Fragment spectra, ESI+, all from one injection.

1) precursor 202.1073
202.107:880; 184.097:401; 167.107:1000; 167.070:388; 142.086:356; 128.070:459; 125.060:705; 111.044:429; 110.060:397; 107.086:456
Ion formula C9H16NO4+; adduct and structure open. (p = 1.00). Retention 1.3 min.
Assigned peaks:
- 202.107: precursor
- 184.097: C9H14NO3+ (H2O lost)
- 167.070: C9H11O3+ (H2O + NH3 lost)
- 125.060: C7H9O2+ (C2H7NO2 lost)
- 111.044: C6H7O2+ (C3H9NO2 lost)
- 107.086: C8H11+ (CH5NO4 lost)

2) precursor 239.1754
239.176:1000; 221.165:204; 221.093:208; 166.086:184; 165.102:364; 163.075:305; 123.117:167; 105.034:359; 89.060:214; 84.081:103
Best ion formula, uncertain: C13H23N2O2+. (p = 0.88). Retention 1.1 min.
Assigned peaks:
- 239.176: precursor
- 221.165: C13H21N2O+ (H2O lost)
- 166.086: C9H12NO2+ (C4H11N lost)
- 165.102: C9H13N2O+ (C4H10O lost)
- 123.117: C9H15+
- 105.034: C7H5O+
- 84.081: C5H10N+

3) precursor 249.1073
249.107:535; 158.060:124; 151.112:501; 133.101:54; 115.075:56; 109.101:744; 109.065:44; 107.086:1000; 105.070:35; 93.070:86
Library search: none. Tentative formulas, best first: C11H22O2PS+ (score 0.10, explains 78%). Small ions: 133.101 C10H13+, 115.075 C6H11O2+, 109.101 C8H13+, 107.086 C8H11+, 93.070 C7H9+. Retention 4.1 min.

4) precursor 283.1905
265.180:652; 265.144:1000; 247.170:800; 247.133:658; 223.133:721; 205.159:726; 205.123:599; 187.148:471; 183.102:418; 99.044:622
Likely formula C16H26O4 ([M+H]+, ion C16H27O4+). (p = 0.91). Retention 6.1 min.
Assigned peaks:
- 265.180: C16H25O3+ (H2O lost)
- 247.170: C16H23O2+ (2 H2O lost)
- 223.133: C13H19O3+ (C3H8O lost)
- 205.159: C14H21O+ (C2H6O3 lost)
- 205.123: C13H17O2+ (C3H10O2 lost)
- 187.148: C14H19+ (C2H8O4 lost)
- 183.102: C10H15O3+
- 99.044: C5H7O2+

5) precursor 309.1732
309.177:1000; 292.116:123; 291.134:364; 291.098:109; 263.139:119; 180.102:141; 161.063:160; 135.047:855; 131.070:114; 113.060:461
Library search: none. No formula scored well. Small ions: 131.070 C6H11O3+. Retention 3.2 min.

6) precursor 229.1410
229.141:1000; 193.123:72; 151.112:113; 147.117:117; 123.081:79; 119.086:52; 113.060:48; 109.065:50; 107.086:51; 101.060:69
Likely formula C10H22O4 ([M+Na]+, ion C10H22NaO4+). Likely class: Organooxygen compounds. This ion alone may not settle the call. (p = 0.92). Retention 4.8 min.
Assigned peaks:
- 229.141: precursor
- 151.112: C10H15O+ (H7NaO3 lost)
- 123.081: C8H11O+
- 119.086: C9H11+
- 113.060: C6H9O2+
- 109.065: C7H9O+
- 107.086: C8H11+
- 101.060: C5H9O2+

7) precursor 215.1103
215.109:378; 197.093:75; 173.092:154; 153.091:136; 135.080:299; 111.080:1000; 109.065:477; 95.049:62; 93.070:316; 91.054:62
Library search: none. Tentative formulas, best first: C11H19O2S+ (score 0.34, explains 67%). Small ions: 153.091 C9H13O2+, 111.080 C7H11O+, 109.065 C7H9O+, 95.049 C6H7O+, 93.070 C7H9+. Retention 1.0 min.

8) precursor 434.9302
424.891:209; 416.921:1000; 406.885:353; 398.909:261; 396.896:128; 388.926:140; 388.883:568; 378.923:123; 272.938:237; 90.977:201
Likely inorganic or metal-containing ion. (p = 0.80). Retention 0.6 min.

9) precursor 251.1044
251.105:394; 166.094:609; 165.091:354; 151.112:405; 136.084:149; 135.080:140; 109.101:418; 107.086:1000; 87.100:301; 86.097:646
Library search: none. No formula scored well. Small ions: 165.091 C10H13O2+, 151.112 C10H15O+, 135.080 C9H11O+, 109.101 C8H13+, 107.086 C8H11+, 86.097 C5H12N+. Retention 4.0 min.

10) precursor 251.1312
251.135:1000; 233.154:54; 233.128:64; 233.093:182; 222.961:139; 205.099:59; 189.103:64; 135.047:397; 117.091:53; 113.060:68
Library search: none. No formula scored well. Small ions: 117.091 C6H13O2+. Retention 1.1 min.

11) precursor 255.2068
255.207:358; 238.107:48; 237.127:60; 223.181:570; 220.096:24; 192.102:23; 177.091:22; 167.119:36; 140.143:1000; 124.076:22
Best ion formula, uncertain: C14H27N2O2+. (p = 0.72). Retention 2.1 min.
Assigned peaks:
- 255.207: precursor
- 223.181: C13H23N2O+ (CH4O lost)
- 140.143: C9H18N+

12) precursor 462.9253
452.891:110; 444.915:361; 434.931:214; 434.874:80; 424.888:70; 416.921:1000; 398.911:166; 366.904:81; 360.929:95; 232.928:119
Likely inorganic or metal-containing ion. (p = 0.80). Retention 0.6 min.

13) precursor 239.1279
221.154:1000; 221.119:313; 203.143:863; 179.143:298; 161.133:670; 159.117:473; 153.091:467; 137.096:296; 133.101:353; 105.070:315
Likely formula C13H18O4 ([M+H]+, ion C13H19O4+). (p = 0.85). Retention 6.3 min.
Assigned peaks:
- 161.133: C12H17+ (CH2O4 lost)
- 159.117: C12H15+ (CH4O4 lost)
- 153.091: C9H13O2+ (C4H6O2 lost)
- 137.096: C9H13O+
- 133.101: C10H13+
- 105.070: C8H9+

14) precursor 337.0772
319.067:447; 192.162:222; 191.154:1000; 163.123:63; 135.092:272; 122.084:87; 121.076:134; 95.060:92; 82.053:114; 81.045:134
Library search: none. No formula scored well. Neutral losses: H2O to 319.067. Small ions: 135.092 C8H11N2+, 121.076 C7H9N2+, 95.060 C5H7N2+, 81.045 C4H5N2+. Retention 6.4 min.

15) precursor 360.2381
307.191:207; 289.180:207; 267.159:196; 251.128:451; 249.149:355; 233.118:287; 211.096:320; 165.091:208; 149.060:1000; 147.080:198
Likely formula C18H30O6 ([M+NH4]+, ion C18H34NO6+). (p = 0.88). Retention 5.2 min.
Assigned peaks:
- 307.191: C18H27O4+ (2 H2O + NH3 lost)
- 289.180: C18H25O3+ (H9NO3 lost)
- 267.159: C15H23O4+ (C3H11NO2 lost)
- 249.149: C15H21O3+
- 165.091: C10H13O2+
- 149.060: C9H9O2+
- 147.080: C10H11O+

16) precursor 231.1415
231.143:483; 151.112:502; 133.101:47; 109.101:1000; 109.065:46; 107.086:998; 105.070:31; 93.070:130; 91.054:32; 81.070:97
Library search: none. Tentative formulas, best first: C12H23O2S+ (score 0.64, explains 88%). Assuming C12H23O2S+: fragment formulas: 151.112 C10H15O+, 133.101 C10H13+, 109.101 C8H13+, 109.065 C7H9O+, 107.086 C8H11+, 93.070 C7H9+, 81.070 C6H9+. Retention 1.6 min.

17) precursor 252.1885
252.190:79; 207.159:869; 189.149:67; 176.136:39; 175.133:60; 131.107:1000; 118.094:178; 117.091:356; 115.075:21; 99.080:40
Best ion formula, uncertain: C12H27O5+. The selected precursor is its M+1 isotope peak. (p = 0.50). Retention 4.6 min.

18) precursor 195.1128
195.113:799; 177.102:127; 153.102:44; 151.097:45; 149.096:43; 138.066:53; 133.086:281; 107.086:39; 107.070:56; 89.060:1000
Likely formula C10H14N2O2 ([M+H]+, ion C10H15N2O2+). (p = 0.79). Retention 1.1 min.
Possible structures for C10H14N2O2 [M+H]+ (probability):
- 0.11 O=C1C2CCCN2C(=O)C2CCCN12
- 0.04 Laccarin, CC(O)=C1C(O)=NC2C1=NCCC2C
- 0.85 other
Assigned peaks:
- 195.113: precursor
- 177.102: C10H13N2O+ (H2O lost)
- 153.102: C8H13N2O+ (C2H2O lost)

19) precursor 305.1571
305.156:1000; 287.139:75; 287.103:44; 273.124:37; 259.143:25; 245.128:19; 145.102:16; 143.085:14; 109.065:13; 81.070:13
Ion formula C12H26NaO7+; adduct and structure open. This ion alone may not settle the call. Retention 3.0 min.

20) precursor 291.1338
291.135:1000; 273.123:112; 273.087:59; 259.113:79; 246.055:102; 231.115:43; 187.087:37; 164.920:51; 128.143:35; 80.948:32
Likely formula C15H18N2O4 ([M+H]+, ion C15H19N2O4+). (p = 0.78). Retention 0.7 min.
Assigned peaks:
- 291.135: precursor
- 273.123: C15H17N2O3+ (H2O lost)
- 187.087: C11H11N2O+

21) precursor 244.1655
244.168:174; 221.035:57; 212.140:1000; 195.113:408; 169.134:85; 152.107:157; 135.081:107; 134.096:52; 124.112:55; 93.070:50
Likely formula C11H21N3O3 ([M+H]+, ion C11H22N3O3+). (p = 0.87). Retention 2.7 min.
Assigned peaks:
- 244.168: precursor
- 212.140: C10H18N3O2+ (CH4O lost)
- 195.113: C10H15N2O2+ (CH7NO lost)
- 169.134: C9H17N2O+ (C2H5NO2 lost)
- 152.107: C9H14NO+ (C2H8N2O2 lost)
- 135.081: C9H11O+
- 134.096: C9H12N+
- 124.112: C8H14N+
- 93.070: C7H9+

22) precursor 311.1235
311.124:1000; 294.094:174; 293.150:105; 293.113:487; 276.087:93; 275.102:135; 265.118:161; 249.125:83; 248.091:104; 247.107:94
Likely formula C14H18N2O6 ([M+H]+, ion C14H19N2O6+). (p = 0.86). Retention 0.7 min.
Assigned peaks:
- 311.124: precursor
- 293.113: C14H17N2O5+ (H2O lost)
- 276.087: C14H14NO5+ (H2O + NH3 lost)
- 275.102: C14H15N2O4+ (2 H2O lost)
- 265.118: C13H17N2O4+ (CH2O2 lost)
- 247.107: C13H15N2O3+ (CH2O2 + H2O lost)

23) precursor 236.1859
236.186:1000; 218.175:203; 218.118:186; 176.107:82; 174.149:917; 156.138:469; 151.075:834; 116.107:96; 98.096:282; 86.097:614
Best ion formula, uncertain: C11H26NO4+. (p = 0.53). Retention 0.7 min.
Assigned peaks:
- 236.186: precursor
- 218.175: C11H24NO3+ (H2O lost)
- 174.149: C9H20NO2+ (C2H6O2 lost)
- 156.138: C9H18NO+ (C2H8O3 lost)
- 116.107: C6H14NO+
- 98.096: C6H12N+
- 86.097: C5H12N+

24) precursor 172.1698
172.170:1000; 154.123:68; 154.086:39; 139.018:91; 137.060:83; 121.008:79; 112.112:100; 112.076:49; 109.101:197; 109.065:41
Likely formula C10H21NO ([M+H]+, ion C10H22NO+). Retention 0.8 min.

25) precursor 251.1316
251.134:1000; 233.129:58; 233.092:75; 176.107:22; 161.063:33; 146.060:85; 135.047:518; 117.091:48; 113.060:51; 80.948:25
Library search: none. No formula scored well. Small ions: 117.091 C6H13O2+. Retention 0.7 min.

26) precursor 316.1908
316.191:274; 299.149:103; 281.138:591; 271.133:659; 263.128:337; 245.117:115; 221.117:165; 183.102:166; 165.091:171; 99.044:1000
Best ion formula, uncertain: C19H26NO3+. (p = 0.80). Retention 5.1 min.
Assigned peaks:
- 316.191: precursor
- 271.133: C17H19O3+ (C2H7N lost)
- 245.117: C15H17O3+ (C4H9N lost)
- 221.117: C13H17O3+ (C6H9N lost)
- 183.102: C10H15O3+
- 165.091: C10H13O2+
- 99.044: C5H7O2+

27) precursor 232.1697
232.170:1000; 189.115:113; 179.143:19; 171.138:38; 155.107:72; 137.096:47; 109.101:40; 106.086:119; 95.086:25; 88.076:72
Best ion formula, uncertain: C15H22NO+. (p = 0.67). Retention 6.6 min.
Assigned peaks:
- 232.170: precursor
- 189.115: C12H15NO+•
- 179.143: C12H19O+ (C3H3N lost)
- 137.096: C9H13O+ (C6H9N lost)
- 109.101: C8H13+
- 95.086: C7H11+
- 88.076: C4H10NO+

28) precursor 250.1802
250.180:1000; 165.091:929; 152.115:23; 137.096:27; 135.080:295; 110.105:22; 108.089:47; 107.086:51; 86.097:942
Likely formula C15H23NO2 ([M+H]+, ion C15H24NO2+). (p = 0.81). Retention 4.0 min.
Assigned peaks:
- 250.180: precursor
- 165.091: C10H13O2+ (C5H11N lost)
- 135.080: C9H11O+
- 107.086: C8H11+
- 86.097: C5H12N+

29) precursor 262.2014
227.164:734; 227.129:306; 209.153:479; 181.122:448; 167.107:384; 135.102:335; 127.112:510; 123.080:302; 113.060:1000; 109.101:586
Best ion formula, uncertain: C13H28NO4+. (p = 0.79). Retention 4.9 min.
Assigned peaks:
- 227.164: C13H23O3+ (H2O + NH3 lost)
- 209.153: C13H21O2+ (2 H2O + NH3 lost)
- 181.122: C11H17O2+ (C2H11NO2 lost)
- 167.107: C10H15O2+ (C3H13NO2 lost)
- 135.102: C6H15O3+
- 127.112: C8H15O+
- 123.080: C8H11O+
- 113.060: C6H9O2+
- 109.101: C8H13+

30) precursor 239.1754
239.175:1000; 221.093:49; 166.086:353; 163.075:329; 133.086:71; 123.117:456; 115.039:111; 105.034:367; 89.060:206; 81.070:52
Best ion formula, uncertain: C13H23N2O2+. (p = 0.72). Retention 1.6 min.
Assigned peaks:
- 239.175: precursor
- 166.086: C9H12NO2+ (C4H11N lost)
- 123.117: C9H15+
- 105.034: C7H5O+
- 81.070: C6H9+

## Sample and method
Source given for the study: environmental samples
Mass spectrometer: Q Exactive
Study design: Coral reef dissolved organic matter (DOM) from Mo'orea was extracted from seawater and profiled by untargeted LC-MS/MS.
Material: seawater DOM (PPL extract)
Setting: coral reef, Mo'orea
Method: Q Exactive LC-MS/MS, PPL extract
Project: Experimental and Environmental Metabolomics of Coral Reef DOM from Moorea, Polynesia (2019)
